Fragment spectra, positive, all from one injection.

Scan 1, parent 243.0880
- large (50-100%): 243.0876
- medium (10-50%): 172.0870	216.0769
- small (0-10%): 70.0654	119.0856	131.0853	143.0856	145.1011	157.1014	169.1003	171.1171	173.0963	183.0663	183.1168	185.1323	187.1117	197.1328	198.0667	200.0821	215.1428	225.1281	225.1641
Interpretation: Tentatively lumichrome, Cc1cc2nc3[nH]c(=O)[nH]c(=O)c3nc2cc1C (C12H10N4O2, [M+H]+). Estimated probability 0.64. RT = 196 s.
Peak assignments: 243.0876 = C12H11N4O2+ (precursor); 216.0769 = C11H10N3O2+ loss of HCN; 200.0821 = C11H10N3O+ loss of HNCO; 198.0667 = C11H8N3O+ loss of CH3NO; 183.0663 = C10H7N4+ loss of C2H4O2; 172.0870 = C10H10N3+ loss of C2HNO2; 119.0856 = C9H11+ loss of C3N4O2
Ranked candidates for C12H10N4O2 [M+H]+: lumichrome, Cc1cc2nc3[nH]c(=O)[nH]c(=O)c3nc2cc1C 64%; 8,9-dimethyl-1H-pyrimido[5,4-c]cinnoline-2,4-dione, Cc1cc2nnc3c(=O)[nH]c(=O)[nH]c3c2cc1C 7%; none of these 29%

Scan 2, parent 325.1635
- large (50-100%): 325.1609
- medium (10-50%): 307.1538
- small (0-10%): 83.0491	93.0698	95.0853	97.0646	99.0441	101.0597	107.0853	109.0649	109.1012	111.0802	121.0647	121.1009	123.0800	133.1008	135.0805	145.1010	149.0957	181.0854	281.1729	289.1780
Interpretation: Ion formula probably C15H26NaO6+. Another ion of the same compound would help confirm this. Estimated probability 0.68. RT = 196 s.
Peak assignments: 325.1609 = C15H26NaO6+ (precursor); 281.1729 = C14H26NaO4+ loss of CO2; 181.0854 = C10H13O3+ loss of C5H13NaO3; 149.0957 = C10H13O+ loss of C5H13NaO5; 135.0805 = C9H11O+ loss of C6H15NaO5; 123.0800 = C8H11O+; 121.0647 = C8H9O+; 111.0802 = C7H11O+; 109.1012 = C8H13+; 109.0649 = C7H9O+; 107.0853 = C8H11+; 101.0597 = C5H9O2+; 99.0441 = C5H7O2+; 97.0646 = C6H9O+; 95.0853 = C7H11+; 93.0698 = C7H9+; 83.0491 = C5H7O+

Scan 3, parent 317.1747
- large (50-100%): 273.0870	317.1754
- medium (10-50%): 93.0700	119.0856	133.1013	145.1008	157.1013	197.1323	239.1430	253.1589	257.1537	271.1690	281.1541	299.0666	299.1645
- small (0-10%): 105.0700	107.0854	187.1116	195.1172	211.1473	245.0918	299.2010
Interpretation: Composition C19H25O4+; not identified further. Estimated probability 0.98. RT = 199 s.
Peak assignments: 317.1754 = C19H25O4+ (precursor); 299.1645 = C19H23O3+ loss of H2O; 281.1541 = C19H21O2+ loss of 2 H2O; 271.1690 = C18H23O2+ loss of CH2O2; 257.1537 = C17H21O2+ loss of C2H4O2; 253.1589 = C18H21O+ loss of CH2O2 + H2O; 239.1430 = C17H19O+ loss of C2H6O3; 211.1473 = C16H19+ loss of C3H6O4; 197.1323 = C15H17+ loss of C4H8O4; 195.1172 = C15H15+ loss of C4H10O4; 187.1116 = C13H15O+ loss of C6H10O3; 119.0856 = C9H11+ loss of C10H14O4; 107.0854 = C8H11+; 105.0700 = C8H9+; 93.0700 = C7H9+
Ranked candidates: CC12CCC3C(CC(=O)C45OC4C(=O)CCC35C)C1CCC2=O as [M+H]+ 16%; CC12CCC3C(CC(=O)C4=CC(=O)CCC43C)C1CC(=O)OC2 as [M+H]+ 4%; CC12CCC3C(CC(=O)C4(O)CC(=O)CCC34C)C1CC(=O)OC2 as [M+H-H2O]+ 4%; none of these 76%

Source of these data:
Source given for the study: environmental samples
Instrument: Q Exactive
Sample: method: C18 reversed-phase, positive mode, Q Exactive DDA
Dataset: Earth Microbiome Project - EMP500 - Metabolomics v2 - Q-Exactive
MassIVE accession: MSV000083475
